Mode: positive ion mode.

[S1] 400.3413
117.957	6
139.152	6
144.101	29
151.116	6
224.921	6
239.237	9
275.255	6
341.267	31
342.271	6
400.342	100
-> The ion is C23H46NO4+. RT = 9.2 min

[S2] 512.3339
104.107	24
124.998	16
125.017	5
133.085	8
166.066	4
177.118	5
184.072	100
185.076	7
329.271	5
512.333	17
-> Likely formula C24H50NO8P ([M+H]+, ion C24H51NO8P+). Likely class: Glycerophospholipids. RT = 8.1 min.
Annotated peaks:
- 512.333: precursor
- 184.072: C5H15NO4P+
- 133.085: C6H13O3+
- 124.998: C2H6O4P+
- 104.107: C5H14NO+

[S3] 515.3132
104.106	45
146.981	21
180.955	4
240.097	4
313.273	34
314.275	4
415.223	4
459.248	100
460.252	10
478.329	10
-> Losses from the precursor: C4H8 to 459.248. Small ions: 104.106 C5H14NO+. Possible markers: 104.106 (choline). RT = 8.7 min

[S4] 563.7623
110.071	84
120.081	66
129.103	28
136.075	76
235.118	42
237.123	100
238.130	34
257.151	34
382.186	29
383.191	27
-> Unassigned. RT = 4.8 min

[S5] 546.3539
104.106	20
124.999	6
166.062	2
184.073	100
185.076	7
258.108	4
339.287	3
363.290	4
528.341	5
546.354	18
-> Tentatively the lipid LPC 20:3 (C28H52NO7P, [M+H]+). RT = 8.8 min.
Annotated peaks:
- 546.354: precursor
- 528.341: C28H51NO6P+
- 258.108: C8H21NO6P+
- 184.073: C5H15NO4P+
- 124.999: C2H6O4P+
- 104.106: C5H14NO+

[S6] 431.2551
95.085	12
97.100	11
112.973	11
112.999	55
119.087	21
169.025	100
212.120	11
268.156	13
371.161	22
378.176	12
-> Best ion formula, uncertain: C22H40O6P+. This ion alone may not settle the call. RT = 9.2 min.
Annotated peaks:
- 169.025: C4H10O5P+
- 112.999: CH6O4P+
- 97.100: C7H13+
- 95.085: C7H11+

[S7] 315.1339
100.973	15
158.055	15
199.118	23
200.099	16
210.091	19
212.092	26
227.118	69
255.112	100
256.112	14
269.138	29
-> Best ion formula, uncertain: C17H19N2O4+. RT = 5.9 min.
Annotated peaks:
- 255.112: C15H15N2O2+
- 227.118: C14H15N2O+
- 212.092: C10H14NO4+
- 210.091: C14H12NO+

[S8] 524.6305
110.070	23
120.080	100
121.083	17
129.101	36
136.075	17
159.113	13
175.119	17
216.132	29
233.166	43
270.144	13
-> No confident match or formula. RT = 4.5 min

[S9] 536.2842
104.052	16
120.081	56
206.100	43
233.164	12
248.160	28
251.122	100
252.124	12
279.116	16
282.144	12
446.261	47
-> No annotation. RT = 4.7 min

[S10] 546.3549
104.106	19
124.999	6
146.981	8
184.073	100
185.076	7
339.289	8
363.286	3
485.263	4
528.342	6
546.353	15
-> Tentatively the lipid LPC 20:3 (C28H52NO7P, [M+H]+). RT = 8.8 min.
Annotated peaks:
- 546.353: precursor
- 528.342: C28H51NO6P+
- 339.289: C21H39O3+
- 184.073: C5H15NO4P+
- 124.999: C2H6O4P+
- 104.106: C5H14NO+

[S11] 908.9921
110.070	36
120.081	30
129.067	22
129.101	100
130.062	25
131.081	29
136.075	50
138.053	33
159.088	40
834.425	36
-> No annotation. RT = 6.2 min

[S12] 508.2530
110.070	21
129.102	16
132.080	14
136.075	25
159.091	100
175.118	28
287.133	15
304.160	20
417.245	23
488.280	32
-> Not annotated. RT = 3.7 min

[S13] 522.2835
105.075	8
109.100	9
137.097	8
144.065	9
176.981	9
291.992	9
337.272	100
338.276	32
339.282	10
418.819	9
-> Best ion formula, uncertain: C24H45NO9P+. Likely class: Glycerophospholipids. RT = 8.3 min.
Annotated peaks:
- 337.272: C21H37O3+
- 144.065: C6H10NO3+
- 137.097: C9H13O+
- 109.100: C8H13+

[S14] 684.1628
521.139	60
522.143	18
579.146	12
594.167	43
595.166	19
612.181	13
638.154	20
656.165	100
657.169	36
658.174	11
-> Losses from the precursor: CO to 656.165, CH2O2 to 638.154. Candidate ion formulas, none certain: C22H38NO21S+ 0.39. RT = 7.3 min

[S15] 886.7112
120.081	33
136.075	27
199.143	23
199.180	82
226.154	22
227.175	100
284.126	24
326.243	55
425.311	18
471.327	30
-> Unassigned. RT = 6.1 min

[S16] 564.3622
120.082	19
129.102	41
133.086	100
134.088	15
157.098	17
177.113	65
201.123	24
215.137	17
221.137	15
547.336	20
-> Likely dodecaethylene glycol, OCCOCCOCCOCCOCCOCCOCCOCCOCCOCCOCCOCCO (C24H50O13, [M+NH4]+). RT = 3.8 min.
Annotated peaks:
- 221.137: C10H21O5+ from *CCOCCOCCOCCOCCO
- 177.113: C8H17O4+ from *CCOCCOCCOCCO
- 133.086: C6H13O3+ from *CCOCCOCCO
Possible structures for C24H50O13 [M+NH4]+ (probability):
- dodecaethylene glycol, OCCOCCOCCOCCOCCOCCOCCOCCOCCOCCOCCOCCO (0.74)
- not listed (0.26)

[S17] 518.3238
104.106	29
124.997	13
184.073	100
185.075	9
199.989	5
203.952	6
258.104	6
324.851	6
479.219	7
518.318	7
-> Tentatively the lipid LPC 18:3 (C26H48NO7P, [M+H]+). RT = 8.1 min.
Annotated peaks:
- 518.318: precursor
- 104.106: C5H14NO+

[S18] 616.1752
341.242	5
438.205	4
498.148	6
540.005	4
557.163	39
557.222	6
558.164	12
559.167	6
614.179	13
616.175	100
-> Unknown. RT = 7.8 min

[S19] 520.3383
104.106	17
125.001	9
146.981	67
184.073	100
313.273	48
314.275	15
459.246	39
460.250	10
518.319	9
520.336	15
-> Likely formula C26H50NO7P ([M+H]+, ion C26H51NO7P+). Likely class: Glycerophospholipids. RT = 8.6 min.
Annotated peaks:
- 520.336: precursor
- 313.273: C19H37O3+
- 184.073: C5H15NO4P+
- 125.001: C2H6O4P+
- 104.106: C5H14NO+

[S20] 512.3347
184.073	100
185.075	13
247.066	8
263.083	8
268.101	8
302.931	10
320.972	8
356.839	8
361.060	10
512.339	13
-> Best ion formula, uncertain: C24H51NO8P+. RT = 8.0 min.
Annotated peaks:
- 184.073: C5H15NO4P+

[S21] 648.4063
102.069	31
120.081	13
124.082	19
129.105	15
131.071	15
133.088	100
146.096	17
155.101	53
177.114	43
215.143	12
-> No annotation. RT = 5.2 min

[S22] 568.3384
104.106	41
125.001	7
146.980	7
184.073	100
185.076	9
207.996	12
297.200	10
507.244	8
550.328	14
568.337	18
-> Likely the lipid LPC 22:6 (C30H50NO7P, [M+H]+). RT = 8.6 min.
Annotated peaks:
- 568.337: precursor
- 550.328: C30H49NO6P+
- 184.073: C5H15NO4P+
- 104.106: C5H14NO+

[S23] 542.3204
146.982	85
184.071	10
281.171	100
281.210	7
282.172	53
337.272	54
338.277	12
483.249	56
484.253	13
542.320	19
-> Best ion formula, uncertain: C28H49NO7P+. Likely class: Glycerophospholipids. RT = 8.4 min.
Annotated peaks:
- 542.320: precursor
- 483.249: C25H40O7P+
- 337.272: C21H37O3+
- 281.210: C17H29O3+
- 281.171: C16H25O4+

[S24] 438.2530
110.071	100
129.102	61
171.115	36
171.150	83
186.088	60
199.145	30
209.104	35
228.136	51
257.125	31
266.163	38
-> Small ions: 171.150 C9H19N2O+. RT = 3.8 min

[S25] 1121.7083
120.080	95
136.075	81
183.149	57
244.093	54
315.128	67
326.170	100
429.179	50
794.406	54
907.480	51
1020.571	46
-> Unknown. RT = 7.5 min

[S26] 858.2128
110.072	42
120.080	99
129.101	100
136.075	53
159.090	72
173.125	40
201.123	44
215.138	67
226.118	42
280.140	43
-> No annotation. RT = 6.1 min

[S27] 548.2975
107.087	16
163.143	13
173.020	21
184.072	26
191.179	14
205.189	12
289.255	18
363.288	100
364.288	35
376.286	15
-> Likely the lipid LPS 20:3 (C26H46NO9P, [M+H]+). RT = 8.7 min.
Annotated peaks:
- 376.286: C23H38NO3+
- 363.288: C23H39O3+
- 191.179: C14H23+
- 184.072: C5H15NO4P+
- 173.020: C3H10O6P+

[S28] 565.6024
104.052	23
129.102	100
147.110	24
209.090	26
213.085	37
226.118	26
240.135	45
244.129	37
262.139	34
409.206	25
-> No confident match or formula. RT = 3.9 min

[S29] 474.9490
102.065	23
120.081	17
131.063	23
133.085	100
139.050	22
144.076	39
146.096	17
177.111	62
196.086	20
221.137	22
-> Small ions: 102.065 C3H8N3O+. RT = 5.2 min

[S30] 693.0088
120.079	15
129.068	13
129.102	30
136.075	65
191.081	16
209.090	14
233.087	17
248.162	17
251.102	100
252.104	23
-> Unassigned. RT = 5.9 min

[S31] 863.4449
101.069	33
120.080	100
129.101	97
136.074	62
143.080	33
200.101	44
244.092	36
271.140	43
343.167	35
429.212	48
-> Small ions: 101.069 C4H9N2O+. RT = 7.7 min

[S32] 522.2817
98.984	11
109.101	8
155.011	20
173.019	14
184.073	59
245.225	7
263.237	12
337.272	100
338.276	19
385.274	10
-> Tentatively the lipid LPS 18:2 (C24H44NO9P, [M+H]+). A better scan would help confirm this. RT = 8.4 min.
Annotated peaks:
- 337.272: C21H37O3+
- 263.237: C18H31O+
- 245.225: C18H29+
- 184.073: C5H15NO4P+
- 173.019: C3H10O6P+
- 109.101: C8H13+
- 98.984: H4O4P+

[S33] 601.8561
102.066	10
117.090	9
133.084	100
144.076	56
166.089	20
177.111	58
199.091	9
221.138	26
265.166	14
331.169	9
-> Unassigned. RT = 5.0 min

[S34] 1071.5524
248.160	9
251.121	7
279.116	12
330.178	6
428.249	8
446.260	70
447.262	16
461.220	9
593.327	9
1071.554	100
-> Tentatively CSCCC(N)C(=O)NC(Cc1ccccc1)C(=O)NC(CC(C)C)C(=O)NC(CO)C(=O)NC(Cc1ccccc1)C(=O)N1CCCC1C(=O)NC(C(=O)NC(C(=O)NC(CCCCN)C(=O)O)C(C)O)C(C)O or a related isomer (C51H78N10O13S, [M+H]+). RT = 4.7 min

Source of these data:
Source: Homo sapiens
Instrument: maXis
Preparation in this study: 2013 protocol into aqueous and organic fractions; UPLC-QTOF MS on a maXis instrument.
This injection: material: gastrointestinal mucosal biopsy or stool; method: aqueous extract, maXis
Dataset: Human dataset
Repository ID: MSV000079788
